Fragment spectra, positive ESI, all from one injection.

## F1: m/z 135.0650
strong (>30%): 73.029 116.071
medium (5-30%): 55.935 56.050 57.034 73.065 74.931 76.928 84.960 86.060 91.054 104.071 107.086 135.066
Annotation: Ion C5H11O4+, likely [M+H]+ of C5H10O4; structure open. Eluted at 12 s.

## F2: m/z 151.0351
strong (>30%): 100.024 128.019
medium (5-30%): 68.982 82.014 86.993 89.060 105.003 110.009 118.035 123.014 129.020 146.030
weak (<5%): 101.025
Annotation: Probably not a sample metabolite as such: magnesium adduct ion, MgC5H7N2O2+. Eluted at 13 s.

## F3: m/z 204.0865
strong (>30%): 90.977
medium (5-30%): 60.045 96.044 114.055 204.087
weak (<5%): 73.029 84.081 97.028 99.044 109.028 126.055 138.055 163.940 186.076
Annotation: Composition C8H14NO5+; not identified further. Much of the strong signal is not assigned to this ion. Eluted at 13 s.

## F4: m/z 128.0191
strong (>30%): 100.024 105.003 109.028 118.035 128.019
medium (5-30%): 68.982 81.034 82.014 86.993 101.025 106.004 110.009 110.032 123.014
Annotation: Probably not a sample metabolite as such: magnesium adduct ion, MgC3H6NO3+. Eluted at 13 s.

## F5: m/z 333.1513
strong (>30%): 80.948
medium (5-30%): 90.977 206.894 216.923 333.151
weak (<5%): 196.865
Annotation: Composition C13H26NaO8+; not identified further. This ion alone may not settle the call. Much of the strong signal is not assigned to this ion. Eluted at 14 s.

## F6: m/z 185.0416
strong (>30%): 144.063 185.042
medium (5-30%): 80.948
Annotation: Composition C6H10NaO5+; not identified further. This ion alone may not settle the call. Much of the strong signal is not assigned to this ion. Eluted at 14 s.

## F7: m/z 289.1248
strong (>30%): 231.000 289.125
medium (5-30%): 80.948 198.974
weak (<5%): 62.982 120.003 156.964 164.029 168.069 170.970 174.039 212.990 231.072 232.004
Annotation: Composition C11H22NaO7+; not identified further. This ion alone may not settle the call. Eluted at 15 s.

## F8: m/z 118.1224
strong (>30%): 118.123 [precursor]
medium (5-30%): 59.050 [C3H7O+] 60.081 [C3H10N+] 72.081 [C4H10N+]
weak (<5%): 55.055 [C4H7+] 58.065 59.073 73.084
Annotation: Ion C6H16NO+, likely [M]+ of C6H16NO; structure open. Likely class: Organonitrogen compounds. Eluted at 17 s.
Structure candidates for C6H16NO [M]+, most likely first: 2-methylcholine, CC(O)C[N+](C)(C)C 44%; 3-hydroxypropyl(trimethyl)azanium, C[N+](C)(C)CCCO 26%; not listed 30%

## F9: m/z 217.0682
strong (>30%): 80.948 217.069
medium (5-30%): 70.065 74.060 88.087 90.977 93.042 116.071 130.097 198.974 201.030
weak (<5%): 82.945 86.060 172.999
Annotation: Composition C7H14NaO6+; not identified further. This scan alone may not settle the call. Eluted at 18 s.

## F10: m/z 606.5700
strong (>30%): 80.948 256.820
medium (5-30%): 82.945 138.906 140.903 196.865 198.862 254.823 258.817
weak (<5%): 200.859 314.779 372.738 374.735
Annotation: Likely inorganic or metal-containing ion. Eluted at 18 s.

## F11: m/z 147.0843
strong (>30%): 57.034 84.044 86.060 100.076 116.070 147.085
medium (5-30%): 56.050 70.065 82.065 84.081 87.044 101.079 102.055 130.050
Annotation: Best ion formula, uncertain: C6H12NO3+. The selected precursor is its M+1 isotope peak. Eluted at 19 s.

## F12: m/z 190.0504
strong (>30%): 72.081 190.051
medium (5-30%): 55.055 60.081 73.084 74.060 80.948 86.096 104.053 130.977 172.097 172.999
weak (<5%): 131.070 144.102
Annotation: Precursor loses C3H9N to 130.977. No confident formula. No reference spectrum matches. Eluted at 19 s.

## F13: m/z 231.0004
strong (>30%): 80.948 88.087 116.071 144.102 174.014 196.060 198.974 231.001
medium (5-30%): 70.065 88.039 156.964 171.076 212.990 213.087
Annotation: Precursor loses H2O to 212.990, CH4O to 198.974. No confident formula. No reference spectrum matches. Eluted at 20 s.

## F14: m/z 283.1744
strong (>30%): 88.087 89.060 [C4H9O2+] 133.086 [C6H13O3+] 164.920
medium (5-30%): 80.948 136.076 152.057 164.931 177.112 [C8H17O4+] 239.149 [C10H23O6+] 283.175 [precursor]
weak (<5%): 122.081 224.876 264.108
Annotation: Tentatively Hexaethylene glycol, OCCOCCOCCOCCOCCOCCO (C12H26O7, [M+H]+). Eluted at 20 s.
Structure candidates for C12H26O7 [M+H]+, most likely first: Hexaethylene glycol, OCCOCCOCCOCCOCCOCCO 58%; not listed 42%

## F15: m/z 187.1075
strong (>30%): 116.071 [C5H10NO2+]
medium (5-30%): 70.065 [C4H8N+] 187.108 [precursor]
weak (<5%): 117.074
Annotation: Likely Alanyl-proline, CC(N)C(=O)N1CCCC1C(=O)O or a close isomer (C8H14N2O3, [M+H]+). Likely class: Carboxylic acids and derivatives. Eluted at 21 s.
Structure candidates for C8H14N2O3 [M+H]+, most likely first: Alanyl-proline, CC(N)C(=O)N1CCCC1C(=O)O 74%; not listed 26%

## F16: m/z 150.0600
strong (>30%): 56.050 [C3H6N+] 61.011 [C2H5S+] 104.053 [C4H10NS+] 133.032 [C5H9O2S+]
medium (5-30%): 74.060 [C3H8NO+] 86.060 [C4H8NO+] 87.026 [C4H7S+] 89.060 [C4H9O2+] 90.903 94.065 102.055 [C4H8NO2+] 122.019 128.019 132.066
Annotation: Ion C5H12NO2S+, likely [M+H]+ of C5H11NO2S; structure open. Likely class: Carboxylic acids and derivatives. Eluted at 22 s.
Structure candidates for C5H11NO2S [M+H]+, most likely first: Methionine, CSCCC(N)C(=O)O 14%; not listed 86%

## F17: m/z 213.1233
strong (>30%): 70.065 [C4H8N+] 213.123 [precursor]
medium (5-30%): 116.071 [C5H10NO2+]
weak (<5%): 88.087
Annotation: Likely Pro-Pro, O=C(O)C1CCCN1C(=O)C1CCCN1 or a close isomer (C10H16N2O3, [M+H]+). Likely class: Carboxylic acids and derivatives. Eluted at 23 s.
Structure candidates for C10H16N2O3 [M+H]+, most likely first: Pro-Pro, O=C(O)C1CCCN1C(=O)C1CCCN1 74%; not listed 26%

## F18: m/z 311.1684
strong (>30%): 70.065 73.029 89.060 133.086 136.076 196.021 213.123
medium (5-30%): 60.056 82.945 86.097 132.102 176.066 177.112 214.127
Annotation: Small ions: 132.102 C6H14NO2+, 89.060 C4H9O2+, 86.097 C5H12N+, 73.029 C3H5O2+, 70.065 C4H8N+. No confident formula. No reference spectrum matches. Eluted at 23 s.

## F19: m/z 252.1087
strong (>30%): 136.062 [C5H6N5+] 137.046 [C5H5N4O+]
medium (5-30%): 117.055 [C5H9O3+] 120.081 [C8H10N+] 172.060
weak (<5%): 74.060 86.097 99.044 150.059 158.045 202.071 252.108 [precursor]
Annotation: Tentatively Deoxyadenosine, Nc1ncnc2c1ncn2C1CC(O)C(CO)O1 (C10H13N5O3, [M+H]+). Likely class: Purine nucleosides. Eluted at 24 s.
Structure candidates for C10H13N5O3 [M+H]+, most likely first: Deoxyadenosine, Nc1ncnc2c1ncn2C1CC(O)C(CO)O1 69%; not listed 31%

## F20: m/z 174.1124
strong (>30%): 58.066 [C3H8N+] 130.086 [C6H12NO2+] 174.112 [precursor]
medium (5-30%): 56.050 [C3H6N+] 57.034 [C3H5O+] 72.081 [C4H10N+] 86.096 [C5H12N+] 87.044 [C4H7O2+] 100.076 [C5H10NO+] 112.076 [C6H10NO+] 151.938
weak (<5%): 86.060 [C4H8NO+] 114.091 [C6H12NO+] 129.102
Annotation: Ion C8H16NO3+, likely [M+H]+ of C8H15NO3; structure open. Eluted at 24 s.

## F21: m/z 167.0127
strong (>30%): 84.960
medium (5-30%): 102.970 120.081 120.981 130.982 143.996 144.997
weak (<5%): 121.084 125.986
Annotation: Probably not a sample metabolite as such: calcium adduct ion, CaC5H7N2O2+. Eluted at 25 s.

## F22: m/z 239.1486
strong (>30%): 88.112 89.060 [C4H9O2+ from *CCOCCO] 133.086 [C6H13O3+ from *CCOCCOCCO]
medium (5-30%): 73.029 [C3H5O2+] 136.076 195.123 [C8H19O5+] 239.147 [precursor]
weak (<5%): 71.086 [C5H11+] 86.097 87.044 89.115 107.070 151.096 177.112
Annotation: Likely pentaethylene glycol, OCCOCCOCCOCCOCCO (C10H22O6, [M+H]+). Likely class: Organooxygen compounds. Eluted at 26 s.
Structure candidates for C10H22O6 [M+H]+, most likely first: pentaethylene glycol, OCCOCCOCCOCCOCCO 77%; not listed 23%

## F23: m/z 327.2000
strong (>30%): 88.112 89.060 [C4H9O2+ from *CCOCCO] 133.086 [C6H13O3+ from *CCOCCOCCO]
medium (5-30%): 70.065 71.086 [C5H11+] 73.029 [C3H5O2+] 80.948 87.044 [C4H7O2+] 89.115 177.112 [C8H17O4+ from *CCOCCOCCOCCO] 201.018 239.149 [C10H23O6+ from *OCCOCCOCCOCCOCCO] 283.175 [C12H27O7+]
weak (<5%): 327.200 [precursor]
Annotation: Likely heptaethylene glycol, OCCOCCOCCOCCOCCOCCOCCO (C14H30O8, [M+H]+). Likely class: Organooxygen compounds. Eluted at 27 s.
Structure candidates for C14H30O8 [M+H]+, most likely first: heptaethylene glycol, OCCOCCOCCOCCOCCOCCOCCO 87%; not listed 13%

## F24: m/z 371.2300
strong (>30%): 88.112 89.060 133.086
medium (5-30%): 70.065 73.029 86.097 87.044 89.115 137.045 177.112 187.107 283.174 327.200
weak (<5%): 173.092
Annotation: Small ions: 133.086 C6H13O3+, 89.060 C4H9O2+, 88.112 C5H14N+, 87.044 C4H7O2+, 86.097 C5H12N+, 73.029 C3H5O2+, 70.065 C4H8N+. No confident formula. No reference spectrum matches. Eluted at 28 s.

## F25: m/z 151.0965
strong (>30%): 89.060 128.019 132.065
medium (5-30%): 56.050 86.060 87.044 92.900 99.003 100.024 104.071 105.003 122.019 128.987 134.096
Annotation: Ion C6H15O4+, likely [M+H]+ of C6H14O4; structure open. Eluted at 29 s.

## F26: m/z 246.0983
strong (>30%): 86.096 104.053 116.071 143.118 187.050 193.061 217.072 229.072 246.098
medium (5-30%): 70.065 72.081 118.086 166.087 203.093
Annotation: Ion C11H12N5O2+, likely [M+H]+ of C11H11N5O2; structure open. Eluted at 29 s.

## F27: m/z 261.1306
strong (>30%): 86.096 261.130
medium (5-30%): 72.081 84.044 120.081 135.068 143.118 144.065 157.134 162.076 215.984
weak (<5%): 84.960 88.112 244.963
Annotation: Small ions: 157.134 C8H17N2O+, 143.118 C7H15N2O+, 120.081 C8H10N+, 88.112 C5H14N+, 86.096 C5H12N+, 84.044 C4H6NO+, 72.081 C4H10N+. No confident formula. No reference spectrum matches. Eluted at 29 s.

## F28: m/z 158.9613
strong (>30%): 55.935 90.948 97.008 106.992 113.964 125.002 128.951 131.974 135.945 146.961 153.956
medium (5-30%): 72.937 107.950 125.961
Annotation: Likely inorganic or metal-containing ion. Eluted at 30 s.

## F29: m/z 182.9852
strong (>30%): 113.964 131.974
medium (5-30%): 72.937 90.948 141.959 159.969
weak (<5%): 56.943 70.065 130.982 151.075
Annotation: Likely inorganic or metal-containing ion. Eluted at 30 s.

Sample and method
Source given for the study: environmental samples
Mass spectrometer: Q Exactive
Preparation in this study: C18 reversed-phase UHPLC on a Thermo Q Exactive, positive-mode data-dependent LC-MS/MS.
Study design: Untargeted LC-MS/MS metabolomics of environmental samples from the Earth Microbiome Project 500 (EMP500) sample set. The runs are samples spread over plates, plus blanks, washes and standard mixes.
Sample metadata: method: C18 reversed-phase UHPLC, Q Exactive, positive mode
Project: EMP 500 Metabolomics
Repository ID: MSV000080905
